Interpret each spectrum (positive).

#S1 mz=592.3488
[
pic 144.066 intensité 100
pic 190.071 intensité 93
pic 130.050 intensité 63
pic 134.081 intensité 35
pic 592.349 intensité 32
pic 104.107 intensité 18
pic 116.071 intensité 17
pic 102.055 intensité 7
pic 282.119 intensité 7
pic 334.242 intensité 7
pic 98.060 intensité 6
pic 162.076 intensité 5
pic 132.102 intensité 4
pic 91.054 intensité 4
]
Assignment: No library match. Candidate ion formulas, none certain: C32H50NO9+ (score 0.86, explains 94%). Under C32H50NO9+: fragments: 282.119 C10H20NO8+, 190.071 C7H12NO5+, 162.076 C6H12NO4+, 91.054 C7H7+. tR 604 s.

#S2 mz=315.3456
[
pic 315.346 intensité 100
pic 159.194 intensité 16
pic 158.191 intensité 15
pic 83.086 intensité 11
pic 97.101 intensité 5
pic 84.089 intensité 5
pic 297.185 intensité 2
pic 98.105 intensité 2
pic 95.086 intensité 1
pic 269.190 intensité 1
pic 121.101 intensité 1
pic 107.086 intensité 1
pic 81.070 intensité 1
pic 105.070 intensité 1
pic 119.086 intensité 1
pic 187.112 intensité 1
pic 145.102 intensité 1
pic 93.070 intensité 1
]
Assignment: Tentative composition C20H44NO+. What was isolated is the M+1 isotope of that ion. (p = 0.84). tR 578 s.

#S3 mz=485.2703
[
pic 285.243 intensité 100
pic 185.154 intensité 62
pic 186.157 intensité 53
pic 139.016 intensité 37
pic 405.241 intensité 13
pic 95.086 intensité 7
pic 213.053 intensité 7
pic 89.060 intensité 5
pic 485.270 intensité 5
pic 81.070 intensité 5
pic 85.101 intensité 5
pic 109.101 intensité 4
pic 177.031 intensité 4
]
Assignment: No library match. No formula scored well. Small ions: 95.086 C7H11+, 89.060 C4H9O2+. tR 581 s.

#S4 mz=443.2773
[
pic 89.060 intensité 100 (C4H9O2+)
pic 125.000 intensité 96 (C2H6O4P+)
pic 443.278 intensité 42 (C20H44O8P+ (precursor))
pic 169.026 intensité 35 (C4H10O5P+)
pic 275.090 intensité 27 (C8H20O8P+)
pic 133.086 intensité 24 (C6H13O3+)
pic 85.101 intensité 24 (C6H13+)
pic 98.984 intensité 15 (H4O4P+)
pic 177.113 intensité 12 (C8H17O4+)
pic 231.063 intensité 9 (C6H16O7P+)
pic 213.053 intensité 7 (C6H14O6P+)
pic 187.037 intensité 6 (C4H12O6P+)
pic 257.079 intensité 6 (C8H18O7P+)
pic 257.248 intensité 5 (C16H33O2+)
pic 97.101 intensité 4 (C7H13+)
]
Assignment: [M+H]+ of C20H43O8P; a weak lead is CCCCCCCCCCCCOCCOCCOCCOCCOP(=O)(O)O or something close to it. Likely class: Organic phosphoric acids and derivatives. (p = 0.65). tR 609 s.
Candidates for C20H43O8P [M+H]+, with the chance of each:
  CCCCCCCCCCCCOCCOCCOCCOCCOP(=O)(O)O (0.65)
  not listed (0.35)

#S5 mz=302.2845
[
pic 302.284 intensité 100 (C21H36N+ (precursor))
pic 284.295 intensité 20
pic 134.097 intensité 13 (C9H12N+)
pic 91.054 intensité 11 (C7H7+)
pic 83.086 intensité 5 (C6H11+)
pic 254.285 intensité 5
pic 97.101 intensité 4 (C7H13+)
pic 95.086 intensité 4 (C7H11+)
pic 136.112 intensité 4 (C9H14N+)
pic 81.070 intensité 3 (C6H9+)
pic 266.285 intensité 3
pic 105.070 intensité 3 (C8H9+)
pic 109.101 intensité 2 (C8H13+)
pic 210.222 intensité 2 (C14H28N+)
pic 111.117 intensité 1 (C8H15+)
pic 240.269 intensité 1
]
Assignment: C21H36N+; most likely C21H36N as [M]+. No structure assigned. (p = 0.88). tR 610 s.
Candidates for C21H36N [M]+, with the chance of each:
  CCCCCCCCCC=CC[N+](C)(C)Cc1ccccc1 (in silico) (0.21)
  not listed (0.79)

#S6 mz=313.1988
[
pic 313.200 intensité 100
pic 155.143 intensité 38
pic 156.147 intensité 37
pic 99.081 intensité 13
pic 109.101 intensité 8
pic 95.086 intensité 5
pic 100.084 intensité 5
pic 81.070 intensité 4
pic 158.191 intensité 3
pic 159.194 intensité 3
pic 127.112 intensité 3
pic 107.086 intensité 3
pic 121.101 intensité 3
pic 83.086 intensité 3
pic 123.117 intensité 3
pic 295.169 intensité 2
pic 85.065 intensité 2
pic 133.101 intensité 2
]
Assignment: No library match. No formula scored well. Small ions: 158.191 C10H24N+, 155.143 C10H19O+, 127.112 C8H15O+, 123.117 C9H15+, 121.101 C9H13+, 109.101 C8H13+, 107.086 C8H11+, 99.081 C6H11O+, 95.086 C7H11+, 85.065 C5H9O+, 83.086 C6H11+, 81.070 C6H9+. tR 581 s.

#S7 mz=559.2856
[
pic 139.016 intensité 100 (C3H8O4P+)
pic 201.035 intensité 45
pic 359.259 intensité 17 (C23H35O3+)
pic 91.054 intensité 8 (C7H7+)
pic 93.070 intensité 8 (C7H9+)
pic 81.070 intensité 8 (C6H9+)
pic 98.984 intensité 7 (H4O4P+)
pic 79.055 intensité 7 (C6H7+)
pic 299.259 intensité 7 (C18H35O3+)
pic 95.086 intensité 6 (C7H11+)
pic 119.086 intensité 6 (C9H11+)
pic 131.086 intensité 6 (C10H11+)
pic 105.070 intensité 5 (C8H9+)
pic 117.070 intensité 4 (C9H9+)
pic 107.086 intensité 4 (C8H11+)
]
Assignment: Tentative composition C28H48O7PS+. (p = 0.85). tR 582 s.

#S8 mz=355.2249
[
pic 98.984 intensité 100 (H4O4P+)
pic 89.060 intensité 84 (C4H9O2+)
pic 187.037 intensité 75 (C4H12O6P+)
pic 85.101 intensité 41 (C6H13+)
pic 355.223 intensité 22 (C16H36O6P+ (precursor))
pic 125.000 intensité 21 (C2H6O4P+)
pic 97.101 intensité 8 (C7H13+)
pic 169.026 intensité 6 (C4H10O5P+)
pic 83.086 intensité 5 (C6H11+)
]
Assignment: [M+H]+ of C16H35O6P; a weak lead is 2-(2-dodecoxyethoxy)ethyl dihydrogen phosphate, CCCCCCCCCCCCOCCOCCOP(=O)(O)O or something close to it. Likely class: Organic phosphoric acids and derivatives. (p = 0.51). tR 598 s.
Candidates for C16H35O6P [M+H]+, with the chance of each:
  2-(2-dodecoxyethoxy)ethyl dihydrogen phosphate, CCCCCCCCCCCCOCCOCCOP(=O)(O)O (0.27)
  not listed (0.73)

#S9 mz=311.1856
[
pic 265.180 intensité 100 (C16H25O3+)
pic 199.060 intensité 87 (C9H11O5+)
pic 209.117 intensité 75 (C12H17O3+)
pic 255.123 intensité 40 (C13H19O5+)
pic 237.112 intensité 31 (C13H17O4+)
pic 191.107 intensité 27 (C12H15O2+)
pic 151.039 intensité 23 (C8H7O3+)
pic 81.069 intensité 21 (C6H9+)
pic 181.050 intensité 18 (C9H9O4+)
pic 98.984 intensité 18
pic 311.189 intensité 18 (C17H27O5+ (precursor))
pic 163.039 intensité 14 (C9H7O3+)
pic 85.100 intensité 14 (C6H13+)
pic 95.085 intensité 13
pic 153.055 intensité 13 (C8H9O3+)
pic 219.102 intensité 12
pic 293.267 intensité 12
pic 293.176 intensité 11 (C17H25O4+)
]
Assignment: C17H27O5+; most likely C17H26O5 as [M+H]+. No structure assigned. (p = 0.81). tR 585 s.

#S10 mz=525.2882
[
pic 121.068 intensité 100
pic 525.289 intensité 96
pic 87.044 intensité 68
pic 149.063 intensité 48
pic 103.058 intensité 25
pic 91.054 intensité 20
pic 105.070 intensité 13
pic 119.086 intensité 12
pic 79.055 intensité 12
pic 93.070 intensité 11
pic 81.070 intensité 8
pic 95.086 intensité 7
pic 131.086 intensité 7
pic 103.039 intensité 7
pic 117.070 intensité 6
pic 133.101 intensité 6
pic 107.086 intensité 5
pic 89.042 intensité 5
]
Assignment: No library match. Candidate ion formulas, none certain: C28H45O7S+ (score 0.70, explains 100%). The first would be C28H44O7S as [M+H]+. Under C28H45O7S+: fragment formulas: 149.063 C6H13O2S+, 133.101 C10H13+, 131.086 C10H11+, 121.068 C5H13OS+, 119.086 C9H11+, 117.070 C9H9+, 107.086 C8H11+, 105.070 C8H9+, 103.058 C5H11S+, 103.039 C4H7O3+, 95.086 C7H11+, 93.070 C7H9+, 91.054 C7H7+, 89.042 C4H9S+, 87.044 C4H7O2+, 81.070 C6H9+, 79.055 C6H7+. tR 574 s.

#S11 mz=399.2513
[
pic 89.060 intensité 100 (C4H9O2+)
pic 125.000 intensité 71 (C2H6O4P+)
pic 231.063 intensité 67 (C6H16O7P+)
pic 133.086 intensité 59 (C6H13O3+)
pic 399.252 intensité 40 (C18H40O7P+ (precursor))
pic 85.101 intensité 36 (C6H13+)
pic 169.026 intensité 24 (C4H10O5P+)
pic 98.984 intensité 23 (H4O4P+)
pic 187.037 intensité 12 (C4H12O6P+)
pic 97.101 intensité 7 (C7H13+)
pic 143.011 intensité 6 (C2H8O5P+)
pic 213.053 intensité 5 (C6H14O6P+)
pic 117.091 intensité 5 (C6H13O2+)
pic 83.086 intensité 4 (C6H11+)
pic 111.117 intensité 4 (C8H15+)
pic 99.117 intensité 4 (C7H15+)
]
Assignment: [M+H]+ of C18H39O7P; a weak lead is 2-[2-(2-dodecoxyethoxy)ethoxy]ethyl dihydrogen phosphate, CCCCCCCCCCCCOCCOCCOCCOP(=O)(O)O or something close to it. (p = 0.50). tR 604 s.
Candidates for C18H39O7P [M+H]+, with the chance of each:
  2-[2-(2-dodecoxyethoxy)ethoxy]ethyl dihydrogen phosphate, CCCCCCCCCCCCOCCOCCOCCOP(=O)(O)O (0.39)
  not listed (0.61)

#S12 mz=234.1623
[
pic 234.162 intensité 100 (C12H25ClNO+ (precursor))
pic 163.148 intensité 35
pic 83.086 intensité 33 (C6H11+)
pic 97.101 intensité 25 (C7H13+)
pic 198.186 intensité 20 (C12H24NO+)
pic 181.159 intensité 18
pic 107.086 intensité 12 (C8H11+)
pic 81.070 intensité 12 (C6H9+)
pic 100.076 intensité 11 (C5H10NO+)
pic 114.092 intensité 11 (C6H12NO+)
pic 121.101 intensité 10 (C9H13+)
pic 111.081 intensité 10 (C7H11O+)
pic 97.065 intensité 10 (C6H9O+)
pic 95.086 intensité 10 (C7H11+)
pic 125.096 intensité 7 (C8H13O+)
pic 86.060 intensité 6 (C4H8NO+)
pic 93.070 intensité 6 (C7H9+)
pic 128.107 intensité 6 (C7H14NO+)
]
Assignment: Tentative composition C12H25ClNO+. (p = 0.79). tR 589 s.

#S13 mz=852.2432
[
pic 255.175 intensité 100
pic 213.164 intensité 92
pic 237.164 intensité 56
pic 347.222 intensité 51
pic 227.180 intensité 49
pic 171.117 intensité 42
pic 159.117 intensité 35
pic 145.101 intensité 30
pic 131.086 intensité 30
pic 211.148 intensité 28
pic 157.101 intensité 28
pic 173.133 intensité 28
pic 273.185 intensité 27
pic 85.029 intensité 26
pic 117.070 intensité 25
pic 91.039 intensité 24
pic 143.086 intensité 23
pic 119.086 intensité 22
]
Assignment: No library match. No formula scored well. Small ions: 173.133 C13H17+, 171.117 C13H15+, 159.117 C12H15+, 157.101 C12H13+, 145.101 C11H13+, 143.086 C11H11+, 131.086 C10H11+, 119.086 C9H11+, 117.070 C9H9+, 91.039 C3H7O3+, 85.029 C4H5O2+. tR 575 s.

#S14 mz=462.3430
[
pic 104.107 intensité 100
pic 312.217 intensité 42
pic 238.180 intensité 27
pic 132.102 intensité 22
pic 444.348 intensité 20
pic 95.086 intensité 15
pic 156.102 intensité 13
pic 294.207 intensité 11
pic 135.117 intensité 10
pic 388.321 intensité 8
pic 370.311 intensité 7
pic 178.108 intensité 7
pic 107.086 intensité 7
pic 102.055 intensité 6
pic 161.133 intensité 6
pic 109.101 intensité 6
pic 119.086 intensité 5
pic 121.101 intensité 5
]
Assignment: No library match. Candidate ion formulas, none certain: C24H48NO7+ (score 0.26, explains 72%). Small ions: 161.133 C12H17+, 156.102 C8H14NO2+, 135.117 C10H15+, 132.102 C6H14NO2+, 121.101 C9H13+, 119.086 C9H11+, 109.101 C8H13+, 107.086 C8H11+, 104.107 C5H14NO+, 102.055 C4H8NO2+, 95.086 C7H11+. tR 593 s.

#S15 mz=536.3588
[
pic 104.107 intensité 100 (C5H14NO+)
pic 536.358 intensité 72 (C30H50NO7+ (precursor))
pic 132.102 intensité 20 (C6H14NO2+)
pic 86.097 intensité 5 (C5H12N+)
]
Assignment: [M+H]+ of C30H49NO7; a weak lead is LDGCC 20:5, CCC=CCC=CCC=CCC=CCC=CCCCC(=O)OCC(O)COC(OCC[N+](C)(C)C)C(=O)[O-] or something close to it. A better scan would help confirm this. (p = 0.62). tR 603 s.
Candidates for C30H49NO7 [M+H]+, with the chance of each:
  LDGCC 20:5, CCC=CCC=CCC=CCC=CCC=CCCCC(=O)OCC(O)COC(OCC[N+](C)(C)C)C(=O)[O-] (0.17)
  not listed (0.83)

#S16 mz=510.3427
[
pic 104.107 intensité 100 (C5H14NO+)
pic 510.344 intensité 71 (C28H48NO7+ (precursor))
pic 132.102 intensité 19 (C6H14NO2+)
pic 86.097 intensité 4 (C5H12N+)
]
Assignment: [M+H]+ of C28H47NO7; probably LDGCC 18:4, CCC=CCC=CCC=CCC=CCCCCC(=O)OCC(O)COC(OCC[N+](C)(C)C)C(=O)[O-] or a near isomer. Likely class: Fatty Acyls. (p = 0.78). tR 587 s.
Candidates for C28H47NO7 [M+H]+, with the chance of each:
  LDGCC 18:4, CCC=CCC=CCC=CCC=CCCCCC(=O)OCC(O)COC(OCC[N+](C)(C)C)C(=O)[O-] (0.78)
  not listed (0.22)

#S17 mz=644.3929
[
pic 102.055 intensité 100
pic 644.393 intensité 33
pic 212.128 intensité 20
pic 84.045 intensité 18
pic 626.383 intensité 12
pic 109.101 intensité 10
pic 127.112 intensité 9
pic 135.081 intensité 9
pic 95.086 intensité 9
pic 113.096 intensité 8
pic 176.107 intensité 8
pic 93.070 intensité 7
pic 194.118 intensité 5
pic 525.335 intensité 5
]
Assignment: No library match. Candidate ion formulas, none certain: C33H59NO9P+ (score 0.62, explains 100%); C35H54N3O8+ (score 0.28, explains 100%). The first would be C33H58NO9P as [M+H]+. Under C33H59NO9P+: main product ions: 626.383 C33H57NO8P+, 525.335 C29H50O6P+, 212.128 C11H18NO3+, 194.118 C11H16NO2+, 176.107 C11H14NO+, 135.081 C9H11O+, 127.112 C8H15O+, 113.096 C7H13O+, 109.101 C8H13+, 102.055 C4H8NO2+, 95.086 C7H11+, 93.070 C7H9+, 84.045 C4H6NO+. Losses from the precursor: H2O to 626.383. tR 600 s.

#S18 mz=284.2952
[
pic 284.296 intensité 100 (C18H38NO+ (precursor))
pic 172.170 intensité 31 (C10H22NO+)
pic 109.101 intensité 1 (C8H13+)
]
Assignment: C18H38NO+; most likely C18H37NO as [M+H]+. No structure assigned. (p = 0.81). tR 592 s.
Candidates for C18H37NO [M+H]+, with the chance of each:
  8-methyl-N-octylnonanamide, CCCCCCCCNC(=O)CCCCCCC(C)C (0.09)
  N-(6-methylheptyl)decanamide, CCCCCCCCCC(=O)NCCCCCC(C)C (0.08)
  Dodecanamide, N-hexyl-, CCCCCCCCCCCC(=O)NCCCCCC (0.05)
  not listed (0.78)

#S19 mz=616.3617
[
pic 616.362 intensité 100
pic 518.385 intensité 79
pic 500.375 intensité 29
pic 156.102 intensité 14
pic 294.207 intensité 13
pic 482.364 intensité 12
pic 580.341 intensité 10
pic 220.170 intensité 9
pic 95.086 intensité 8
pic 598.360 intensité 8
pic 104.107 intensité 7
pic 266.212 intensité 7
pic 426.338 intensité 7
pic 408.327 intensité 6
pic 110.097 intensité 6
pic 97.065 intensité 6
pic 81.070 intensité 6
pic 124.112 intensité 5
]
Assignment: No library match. Candidate ion formulas, none certain: C33H55KNO7+ (score 0.13, explains 96%). Losses from the precursor: 2 H2O to 580.341, H3PO4 to 518.385. Small ions: 156.102 C8H14NO2+, 124.112 C8H14N+, 110.097 C7H12N+, 104.107 C5H14NO+, 97.065 C6H9O+, 95.086 C7H11+, 81.070 C6H9+. tR 602 s.

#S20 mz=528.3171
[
pic 215.180 intensité 100 (C16H23+)
pic 131.086 intensité 54 (C10H11+)
pic 145.101 intensité 53 (C11H13+)
pic 119.086 intensité 51 (C9H11+)
pic 173.133 intensité 51 (C13H17+)
pic 133.101 intensité 51 (C10H13+)
pic 105.070 intensité 48 (C8H9+)
pic 159.117 intensité 45 (C12H15+)
pic 239.180 intensité 45 (C18H23+)
pic 93.070 intensité 42 (C7H9+)
pic 91.054 intensité 39 (C7H7+)
pic 257.190 intensité 38 (C18H25O+)
pic 121.101 intensité 36 (C9H13+)
pic 95.086 intensité 34 (C7H11+)
pic 81.070 intensité 33 (C6H9+)
pic 229.195 intensité 32 (C17H25+)
pic 107.086 intensité 31 (C8H11+)
pic 117.070 intensité 30 (C9H9+)
]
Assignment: Tentative composition C27H46NO9+. (p = 0.60). tR 579 s.

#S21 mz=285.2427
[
pic 285.243 intensité 100 (C17H33O3+ (precursor))
pic 229.086 intensité 55
pic 95.086 intensité 33 (C7H11+)
pic 109.101 intensité 21 (C8H13+)
pic 85.101 intensité 19 (C6H13+)
pic 81.070 intensité 19 (C6H9+)
pic 123.117 intensité 11 (C9H15+)
pic 229.217 intensité 10 (C14H29O2+)
pic 83.086 intensité 9 (C6H11+)
pic 97.101 intensité 8 (C7H13+)
pic 211.206 intensité 8 (C14H27O+)
pic 119.086 intensité 8 (C9H11+)
pic 133.101 intensité 7 (C10H13+)
pic 149.133 intensité 6 (C11H17+)
pic 89.060 intensité 6
pic 111.117 intensité 6 (C8H15+)
pic 107.086 intensité 6 (C8H11+)
pic 105.070 intensité 6 (C8H9+)
]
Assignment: Ion formula C17H33O3+; adduct and structure open. Possibly formed in the source. (p = 1.00). tR 576 s.

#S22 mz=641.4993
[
pic 95.086 intensité 100 (C7H11+)
pic 81.070 intensité 99 (C6H9+)
pic 121.101 intensité 77 (C9H13+)
pic 109.101 intensité 62 (C8H13+)
pic 135.117 intensité 62 (C10H15+)
pic 105.070 intensité 56 (C8H9+)
pic 101.060 intensité 55 (C5H9O2+)
pic 93.070 intensité 51 (C7H9+)
pic 107.086 intensité 48 (C8H11+)
pic 79.055 intensité 42 (C6H7+)
pic 149.133 intensité 39 (C11H17+)
pic 131.086 intensité 39 (C10H11+)
pic 104.107 intensité 39
pic 119.086 intensité 38 (C9H11+)
pic 133.101 intensité 36 (C10H13+)
pic 147.117 intensité 36 (C11H15+)
pic 145.102 intensité 35 (C11H13+)
pic 161.133 intensité 32 (C12H17+)
]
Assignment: C37H69O8+; most likely C37H68O8 as [M+H]+. No structure assigned. (p = 0.89). tR 600 s.

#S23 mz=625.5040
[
pic 95.086 intensité 100 (C7H11+)
pic 81.070 intensité 80 (C6H9+)
pic 121.101 intensité 67 (C9H13+)
pic 93.070 intensité 60 (C7H9+)
pic 135.117 intensité 58 (C10H15+)
pic 131.086 intensité 54 (C10H11+)
pic 109.101 intensité 51 (C8H13+)
pic 107.086 intensité 44 (C8H11+)
pic 145.101 intensité 41 (C11H13+)
pic 133.101 intensité 38 (C10H13+)
pic 147.117 intensité 37 (C11H15+)
pic 149.133 intensité 32 (C11H17+)
pic 79.055 intensité 31 (C6H7+)
pic 119.086 intensité 30 (C9H11+)
pic 105.070 intensité 30 (C8H9+)
pic 369.353 intensité 29
pic 159.117 intensité 27 (C12H15+)
pic 91.054 intensité 26 (C7H7+)
]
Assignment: Tentative composition C37H69O7+. (p = 0.66). tR 580 s.

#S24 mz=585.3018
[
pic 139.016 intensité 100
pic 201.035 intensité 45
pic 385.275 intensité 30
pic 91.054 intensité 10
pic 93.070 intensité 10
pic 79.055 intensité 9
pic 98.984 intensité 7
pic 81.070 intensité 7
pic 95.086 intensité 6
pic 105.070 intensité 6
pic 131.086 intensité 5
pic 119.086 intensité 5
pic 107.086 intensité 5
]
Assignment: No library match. No formula scored well. Small ions: 131.086 C10H11+, 105.070 C8H9+, 95.086 C7H11+, 93.070 C7H9+, 91.054 C7H7+, 81.070 C6H9+, 79.055 C6H7+. tR 598 s.

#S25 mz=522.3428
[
pic 522.343 intensité 100 (C29H48NO7+ (precursor))
pic 104.107 intensité 14 (C5H14NO+)
pic 192.123 intensité 11 (C8H18NO4+)
pic 91.054 intensité 5 (C7H7+)
pic 79.055 intensité 4 (C6H7+)
pic 105.070 intensité 4 (C8H9+)
pic 93.070 intensité 3 (C7H9+)
pic 119.086 intensité 3 (C9H11+)
pic 248.150 intensité 3 (C11H22NO5+)
pic 132.102 intensité 3 (C6H14NO2+)
pic 81.070 intensité 2 (C6H9+)
pic 95.086 intensité 2 (C7H11+)
pic 103.039 intensité 2 (C4H7O3+)
pic 117.070 intensité 2 (C9H9+)
pic 107.086 intensité 2 (C8H11+)
pic 131.086 intensité 2 (C10H11+)
pic 133.101 intensité 1 (C10H13+)
pic 95.049 intensité 1 (C6H7O+)
]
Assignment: C29H48NO7+; most likely C29H47NO7 as [M+H]+. No structure assigned. (p = 0.75). tR 595 s.

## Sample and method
Source given for the study: environmental samples
Instrument: Q Exactive
Preparation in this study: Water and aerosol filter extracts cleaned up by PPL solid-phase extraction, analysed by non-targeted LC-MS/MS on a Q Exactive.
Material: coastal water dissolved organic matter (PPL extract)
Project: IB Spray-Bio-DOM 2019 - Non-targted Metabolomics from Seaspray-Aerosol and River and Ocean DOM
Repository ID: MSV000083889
